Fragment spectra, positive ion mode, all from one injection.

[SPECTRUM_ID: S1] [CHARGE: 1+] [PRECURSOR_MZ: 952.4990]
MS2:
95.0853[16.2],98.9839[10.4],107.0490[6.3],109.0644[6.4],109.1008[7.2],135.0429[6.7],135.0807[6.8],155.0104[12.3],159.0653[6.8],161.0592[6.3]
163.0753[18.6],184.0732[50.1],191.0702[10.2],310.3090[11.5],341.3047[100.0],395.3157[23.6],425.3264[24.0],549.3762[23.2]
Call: Small ions: 135.0807 C9H11O+, 109.1008 C8H13+, 95.0853 C7H11+. No formula scored well. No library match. Retention time: 21.7 min.

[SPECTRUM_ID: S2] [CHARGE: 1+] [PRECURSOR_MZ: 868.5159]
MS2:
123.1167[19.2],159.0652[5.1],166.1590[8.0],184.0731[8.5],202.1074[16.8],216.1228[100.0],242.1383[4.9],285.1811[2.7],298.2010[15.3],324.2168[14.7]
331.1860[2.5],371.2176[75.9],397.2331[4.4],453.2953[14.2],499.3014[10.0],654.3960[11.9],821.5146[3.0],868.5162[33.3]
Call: Small ions: 166.1590 C11H20N+, 123.1167 C9H15+. No formula scored well. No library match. Retention time: 20.3 min.

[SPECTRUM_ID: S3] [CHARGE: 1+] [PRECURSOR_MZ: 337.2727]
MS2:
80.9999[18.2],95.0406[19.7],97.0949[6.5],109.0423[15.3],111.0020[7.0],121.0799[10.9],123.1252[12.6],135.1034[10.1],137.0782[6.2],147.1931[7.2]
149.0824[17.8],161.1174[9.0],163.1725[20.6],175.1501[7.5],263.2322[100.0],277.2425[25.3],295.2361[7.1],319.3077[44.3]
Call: Tentative composition C21H37O3+. Some main peaks are unassigned, so the spectrum may be mixed. Retention time: 21.7 min.

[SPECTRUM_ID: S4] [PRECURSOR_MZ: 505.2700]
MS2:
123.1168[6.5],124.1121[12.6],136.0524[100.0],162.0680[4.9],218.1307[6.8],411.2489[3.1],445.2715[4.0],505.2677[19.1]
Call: Small ions: 124.1121 C8H14N+, 123.1168 C9H15+. No formula scored well. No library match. Retention time: 19.4 min.

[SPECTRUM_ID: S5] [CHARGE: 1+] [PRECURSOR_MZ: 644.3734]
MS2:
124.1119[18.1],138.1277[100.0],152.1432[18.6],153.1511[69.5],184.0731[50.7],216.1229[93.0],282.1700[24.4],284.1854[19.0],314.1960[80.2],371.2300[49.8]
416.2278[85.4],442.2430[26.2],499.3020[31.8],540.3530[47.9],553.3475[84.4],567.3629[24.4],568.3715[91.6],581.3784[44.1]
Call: Small ions: 152.1432 C10H18N+, 138.1277 C9H16N+, 124.1119 C8H14N+. Ranked ion formulas (unconfirmed): C34H55NNaO9+ (100% of fragment height). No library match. Retention time: 18.7 min.

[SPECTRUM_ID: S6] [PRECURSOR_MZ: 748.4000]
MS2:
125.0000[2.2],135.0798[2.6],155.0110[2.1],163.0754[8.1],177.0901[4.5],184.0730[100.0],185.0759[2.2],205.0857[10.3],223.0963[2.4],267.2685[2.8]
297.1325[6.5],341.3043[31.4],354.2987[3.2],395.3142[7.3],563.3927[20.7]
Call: Ranked ion formulas (unconfirmed): C41H59NNaO10+ (97% of fragment height). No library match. Retention time: 18.1 min.

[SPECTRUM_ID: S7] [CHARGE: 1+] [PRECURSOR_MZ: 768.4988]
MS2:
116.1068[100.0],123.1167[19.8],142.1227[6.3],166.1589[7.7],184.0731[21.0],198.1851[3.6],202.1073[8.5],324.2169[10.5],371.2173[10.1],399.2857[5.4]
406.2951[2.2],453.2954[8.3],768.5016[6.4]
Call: Small ions: 166.1589 C11H20N+, 142.1227 C8H16NO+, 123.1167 C9H15+. No formula scored well. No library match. Retention time: 21.6 min.

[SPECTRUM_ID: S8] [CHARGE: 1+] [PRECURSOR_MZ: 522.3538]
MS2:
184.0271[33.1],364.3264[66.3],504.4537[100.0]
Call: Composition C26H53NO7P+; not identified further. A better scan would help confirm this. Some main peaks are unassigned, so the spectrum may be mixed. Retention time: 20.9 min.

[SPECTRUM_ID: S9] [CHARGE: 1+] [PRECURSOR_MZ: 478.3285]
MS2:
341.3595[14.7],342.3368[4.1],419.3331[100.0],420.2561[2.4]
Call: Composition C24H49NO6P+; not identified further. A better scan would help confirm this. Retention time: 19.0 min.

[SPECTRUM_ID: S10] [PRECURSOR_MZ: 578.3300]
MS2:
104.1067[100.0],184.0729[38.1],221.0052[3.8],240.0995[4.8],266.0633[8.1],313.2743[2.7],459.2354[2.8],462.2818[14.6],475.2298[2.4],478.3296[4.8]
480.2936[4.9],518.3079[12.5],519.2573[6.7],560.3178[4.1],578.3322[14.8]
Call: Precursor loses C2H4O2 to 518.3079. Small ions: 104.1067 C5H14NO+. No formula scored well. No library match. Retention time: 18.0 min.

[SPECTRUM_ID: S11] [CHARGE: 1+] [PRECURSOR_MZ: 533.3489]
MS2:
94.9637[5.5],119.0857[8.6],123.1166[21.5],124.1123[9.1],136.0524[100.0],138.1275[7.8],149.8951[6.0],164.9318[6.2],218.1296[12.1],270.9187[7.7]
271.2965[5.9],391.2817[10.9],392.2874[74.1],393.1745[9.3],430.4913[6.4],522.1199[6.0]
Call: Small ions: 138.1275 C9H16N+, 124.1123 C8H14N+, 123.1166 C9H15+, 119.0857 C9H11+. No formula scored well. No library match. Retention time: 18.6 min.

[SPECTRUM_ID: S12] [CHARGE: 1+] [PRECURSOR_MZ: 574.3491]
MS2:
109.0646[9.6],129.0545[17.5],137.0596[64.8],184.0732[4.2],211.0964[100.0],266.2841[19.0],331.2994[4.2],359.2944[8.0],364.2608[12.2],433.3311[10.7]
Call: A weak lead: PE 24:3, C29H52NO8P, [M+H]+. A better scan would help confirm this. Confidence 0.52. Retention time: 21.0 min.
Assigned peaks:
- m/z 433.3311 C27H45O4+ loss of C2H8NO4P
- m/z 364.2608 C18H39NO4P+
- m/z 359.2944 C24H39O2+
- m/z 331.2994 C23H39O+
- m/z 266.2841 C18H36N+
- m/z 211.0964 C11H15O4+
- m/z 184.0732 C5H15NO4P+
- m/z 137.0596 C8H9O2+
- m/z 129.0545 C6H9O3+
- m/z 109.0646 C7H9O+

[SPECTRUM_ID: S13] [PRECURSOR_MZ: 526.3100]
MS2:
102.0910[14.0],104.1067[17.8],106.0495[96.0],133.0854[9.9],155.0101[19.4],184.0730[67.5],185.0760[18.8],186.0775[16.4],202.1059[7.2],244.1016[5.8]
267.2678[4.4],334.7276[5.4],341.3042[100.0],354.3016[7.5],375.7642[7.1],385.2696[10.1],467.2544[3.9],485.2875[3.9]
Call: A weak lead: LPS 18:0, C24H48NO9P, [M+H]+. A better scan would help confirm this. Confidence 0.56. Retention time: 19.5 min.
Assigned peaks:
- m/z 385.2696 C18H42O6P+ loss of C6H7NO3
- m/z 354.3016 C21H40NO3+ loss of C3H9O6P
- m/z 341.3042 C21H41O3+ loss of C3H8NO6P
- m/z 267.2678 C18H35O+
- m/z 184.0730 C5H15NO4P+
- m/z 155.0101 C3H8O5P+
- m/z 133.0854 C6H13O3+
- m/z 106.0495 C3H8NO3+
- m/z 104.1067 C5H14NO+
- m/z 102.0910 C5H12NO+

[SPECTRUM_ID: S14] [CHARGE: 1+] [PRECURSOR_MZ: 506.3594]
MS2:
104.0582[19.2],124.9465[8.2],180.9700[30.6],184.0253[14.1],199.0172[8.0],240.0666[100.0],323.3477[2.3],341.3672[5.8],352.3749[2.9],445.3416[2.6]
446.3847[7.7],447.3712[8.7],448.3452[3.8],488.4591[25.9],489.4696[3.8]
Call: Composition C26H53NO6P+; not identified further. A better scan would help confirm this. Retention time: 21.9 min.

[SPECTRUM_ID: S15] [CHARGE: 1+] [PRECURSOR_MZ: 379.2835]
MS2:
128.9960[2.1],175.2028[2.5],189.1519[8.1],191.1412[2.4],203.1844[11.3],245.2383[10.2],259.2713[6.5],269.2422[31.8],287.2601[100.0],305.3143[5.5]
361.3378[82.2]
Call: Composition C23H39O4+; not identified further. A better scan would help confirm this. Some main peaks are unassigned, so the spectrum may be mixed. Retention time: 21.2 min.

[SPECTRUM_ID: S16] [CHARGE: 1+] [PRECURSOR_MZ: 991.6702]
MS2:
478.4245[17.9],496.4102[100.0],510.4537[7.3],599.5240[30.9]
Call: Composition C48H101N2O14P2+; not identified further. A better scan would help confirm this. Confidence 0.97. Retention time: 19.1 min.
Assigned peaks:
- m/z 496.4102 C26H59NO5P+
- m/z 478.4245 C30H56NO3+

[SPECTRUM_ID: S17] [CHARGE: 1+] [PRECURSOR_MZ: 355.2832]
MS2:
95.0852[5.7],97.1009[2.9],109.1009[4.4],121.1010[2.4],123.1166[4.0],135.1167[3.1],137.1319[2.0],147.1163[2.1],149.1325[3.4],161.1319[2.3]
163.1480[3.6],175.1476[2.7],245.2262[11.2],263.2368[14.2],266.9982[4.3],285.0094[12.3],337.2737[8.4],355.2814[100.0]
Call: Precursor loses H2O to 337.2737. Small ions: 163.1480 C12H19+, 149.1325 C11H17+, 147.1163 C11H15+, 137.1319 C10H17+, 135.1167 C10H15+, 123.1166 C9H15+, 121.1010 C9H13+, 109.1009 C8H13+, 97.1009 C7H13+, 95.0852 C7H11+. No formula scored well. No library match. Retention time: 21.6 min.

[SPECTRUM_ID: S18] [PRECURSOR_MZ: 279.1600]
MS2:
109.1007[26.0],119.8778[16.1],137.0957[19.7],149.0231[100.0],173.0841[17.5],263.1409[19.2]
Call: Likely formula C16H22O4 ([M+H]+, ion C16H23O4+). A better scan would help confirm this. Confidence 0.82. Retention time: 18.1 min.
Possible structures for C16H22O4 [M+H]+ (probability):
- Dibutyl phthalate, CCCCOC(=O)c1ccccc1C(=O)OCCCC (0.25)
- Diisobutyl phthalate, CC(C)COC(=O)c1ccccc1C(=O)OCC(C)C (0.03)
- Octyl hydrogen phthalate, CCCCCCCCOC(=O)c1ccccc1C(=O)O (0.03)
- not listed (0.69)
Assigned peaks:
- m/z 149.0231 C8H5O3+ loss of C8H18O
- m/z 137.0957 C9H13O+ loss of C7H10O3
- m/z 109.1007 C8H13+ loss of C8H10O4

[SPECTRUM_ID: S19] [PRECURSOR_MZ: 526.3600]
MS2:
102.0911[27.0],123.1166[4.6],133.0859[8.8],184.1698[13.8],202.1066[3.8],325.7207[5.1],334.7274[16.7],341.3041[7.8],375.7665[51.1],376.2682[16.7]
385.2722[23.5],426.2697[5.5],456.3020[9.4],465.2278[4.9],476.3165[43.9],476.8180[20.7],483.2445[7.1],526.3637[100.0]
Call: Small ions: 133.0859 C6H13O3+, 123.1166 C9H15+. No formula scored well. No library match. Retention time: 18.4 min.

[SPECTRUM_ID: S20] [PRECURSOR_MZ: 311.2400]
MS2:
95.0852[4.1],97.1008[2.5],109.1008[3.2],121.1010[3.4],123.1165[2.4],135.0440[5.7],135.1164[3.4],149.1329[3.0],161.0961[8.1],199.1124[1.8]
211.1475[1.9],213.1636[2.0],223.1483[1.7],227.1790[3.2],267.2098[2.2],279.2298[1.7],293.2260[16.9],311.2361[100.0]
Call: Small ions: 149.1329 C11H17+, 135.1164 C10H15+, 123.1165 C9H15+, 121.1010 C9H13+, 109.1008 C8H13+, 97.1008 C7H13+, 95.0852 C7H11+. No formula scored well. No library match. Retention time: 21.1 min.

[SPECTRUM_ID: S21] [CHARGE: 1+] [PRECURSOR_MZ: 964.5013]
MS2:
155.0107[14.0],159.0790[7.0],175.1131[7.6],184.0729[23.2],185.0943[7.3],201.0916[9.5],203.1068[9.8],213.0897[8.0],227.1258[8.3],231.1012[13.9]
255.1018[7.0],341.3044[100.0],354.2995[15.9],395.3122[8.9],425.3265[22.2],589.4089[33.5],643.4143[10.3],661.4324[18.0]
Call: No formula scored well. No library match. Retention time: 18.5 min.

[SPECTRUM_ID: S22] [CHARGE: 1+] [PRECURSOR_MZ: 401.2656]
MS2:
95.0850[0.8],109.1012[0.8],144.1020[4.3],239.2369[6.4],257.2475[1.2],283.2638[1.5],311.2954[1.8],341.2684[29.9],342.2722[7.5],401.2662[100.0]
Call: Tentative composition C23H38NaO4+. Another ion of the same compound would help confirm this. Confidence 0.76. Retention time: 21.3 min.
Assigned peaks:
- m/z 401.2662 precursor
- m/z 341.2684 C20H37O4+ loss of C3HNa
- m/z 283.2638 C18H35O2+ loss of C5H3NaO2
- m/z 257.2475 C16H33O2+ loss of C7H5NaO2
- m/z 239.2369 C16H31O+ loss of C7H7NaO3

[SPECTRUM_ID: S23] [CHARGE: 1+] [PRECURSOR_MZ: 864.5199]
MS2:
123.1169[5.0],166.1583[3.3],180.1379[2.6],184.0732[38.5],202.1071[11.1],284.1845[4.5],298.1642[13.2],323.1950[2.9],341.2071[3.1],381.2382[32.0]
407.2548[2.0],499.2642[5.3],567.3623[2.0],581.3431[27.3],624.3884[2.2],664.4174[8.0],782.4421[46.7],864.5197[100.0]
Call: Small ions: 166.1583 C11H20N+, 123.1169 C9H15+. No formula scored well. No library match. Retention time: 17.3 min.

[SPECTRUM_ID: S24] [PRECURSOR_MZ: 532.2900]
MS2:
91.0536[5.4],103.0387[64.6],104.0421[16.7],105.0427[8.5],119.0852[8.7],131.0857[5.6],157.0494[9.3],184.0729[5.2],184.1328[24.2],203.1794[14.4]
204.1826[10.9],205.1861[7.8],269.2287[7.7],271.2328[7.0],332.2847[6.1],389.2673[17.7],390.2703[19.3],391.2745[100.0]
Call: Small ions: 131.0857 C10H11+, 119.0852 C9H11+, 103.0387 C4H7O3+, 91.0536 C7H7+. No formula scored well. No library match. Retention time: 17.2 min.

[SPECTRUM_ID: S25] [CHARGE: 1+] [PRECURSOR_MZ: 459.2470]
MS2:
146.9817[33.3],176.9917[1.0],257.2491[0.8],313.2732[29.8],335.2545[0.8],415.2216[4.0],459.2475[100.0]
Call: Tentatively C=COP(=O)(O)OCC(O)COC(=O)CCCCCCCCCCCCCCC or a related isomer (C21H41O7P, [M+Na]+). Class: Glycerophospholipids. Confidence 0.51. Retention time: 19.1 min.
Possible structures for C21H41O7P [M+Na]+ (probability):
- C=COP(=O)(O)OCC(O)COC(=O)CCCCCCCCCCCCCCC (0.25)
- CCCCCCCCCCCCCCCC(=O)OCC(O)COP1(=O)OCCO1 (in silico) (0.10)
- not listed (0.65)
Assigned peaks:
- m/z 459.2475 precursor
- m/z 313.2732 C19H37O3+ loss of C2H4NaO4P
- m/z 146.9817 C2H5NaO4P+

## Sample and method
Sample origin: Papio anubis
MS platform: LTQ Orbitrap Velos (Thermo Scientific)
Study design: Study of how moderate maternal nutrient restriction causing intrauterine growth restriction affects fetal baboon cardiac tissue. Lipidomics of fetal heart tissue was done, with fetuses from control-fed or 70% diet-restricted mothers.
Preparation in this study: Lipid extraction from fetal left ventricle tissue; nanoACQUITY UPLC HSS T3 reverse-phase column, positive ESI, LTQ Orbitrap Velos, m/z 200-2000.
Material: fetal cardiac tissue
Data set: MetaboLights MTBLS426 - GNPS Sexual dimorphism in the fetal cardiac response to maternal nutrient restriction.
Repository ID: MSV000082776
